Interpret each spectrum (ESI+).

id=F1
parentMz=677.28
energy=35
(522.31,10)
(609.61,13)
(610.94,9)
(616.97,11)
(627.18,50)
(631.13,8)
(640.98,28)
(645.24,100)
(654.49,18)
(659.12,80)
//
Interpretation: Ion formula probably C35H41N4O10+. This spectrum alone may not be enough to confirm it. It comes off at 1533 s.

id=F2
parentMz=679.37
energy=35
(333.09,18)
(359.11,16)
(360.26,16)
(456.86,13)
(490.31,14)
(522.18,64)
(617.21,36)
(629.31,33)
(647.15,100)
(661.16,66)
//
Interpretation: Ion formula probably C36H55O12+. This spectrum alone may not be enough to confirm it. It comes off at 1648 s.

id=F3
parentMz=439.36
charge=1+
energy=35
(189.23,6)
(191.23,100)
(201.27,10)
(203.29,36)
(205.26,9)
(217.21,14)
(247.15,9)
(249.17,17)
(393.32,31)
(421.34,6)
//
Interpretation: Ion formula probably C30H47O2+. This spectrum alone may not be enough to confirm it. It comes off at 1724 s.

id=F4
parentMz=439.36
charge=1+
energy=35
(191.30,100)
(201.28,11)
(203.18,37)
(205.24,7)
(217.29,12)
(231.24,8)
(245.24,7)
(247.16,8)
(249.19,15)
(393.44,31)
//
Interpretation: Ion formula probably C30H47O2+. This spectrum alone may not be enough to confirm it. It comes off at 1728 s.

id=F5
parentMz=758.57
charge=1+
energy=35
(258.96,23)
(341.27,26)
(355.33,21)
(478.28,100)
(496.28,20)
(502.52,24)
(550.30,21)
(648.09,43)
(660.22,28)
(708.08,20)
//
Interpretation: Ion formula probably C42H81NO8P+. This spectrum alone may not be enough to confirm it. It comes off at 1753 s.

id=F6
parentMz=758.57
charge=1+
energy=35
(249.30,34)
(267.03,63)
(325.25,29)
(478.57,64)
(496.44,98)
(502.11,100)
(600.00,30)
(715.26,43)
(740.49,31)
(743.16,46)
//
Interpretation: Ion formula probably C42H81NO8P+. This spectrum alone may not be enough to confirm it. It comes off at 1773 s.

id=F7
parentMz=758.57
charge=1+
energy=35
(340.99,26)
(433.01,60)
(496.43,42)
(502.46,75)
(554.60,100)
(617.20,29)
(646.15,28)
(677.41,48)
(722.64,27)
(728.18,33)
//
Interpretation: Ion formula probably C42H81NO8P+. This spectrum alone may not be enough to confirm it. It comes off at 1775 s.

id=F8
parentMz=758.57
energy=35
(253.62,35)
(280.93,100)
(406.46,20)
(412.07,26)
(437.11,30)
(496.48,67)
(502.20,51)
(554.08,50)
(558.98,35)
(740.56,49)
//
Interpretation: Ion formula probably C42H81NO8P+. This spectrum alone may not be enough to confirm it. It comes off at 1777 s.

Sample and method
Study organism: Spinacia oleracea
Mass spectrometer: LTQ-FT (Thermo Fisher Scientific)
This injection: organism: Spinacia oleracea; tissue: leaf; cultivar: Kanaji
Study: Comparison of leaf metabolites among spinach varieties
Accession: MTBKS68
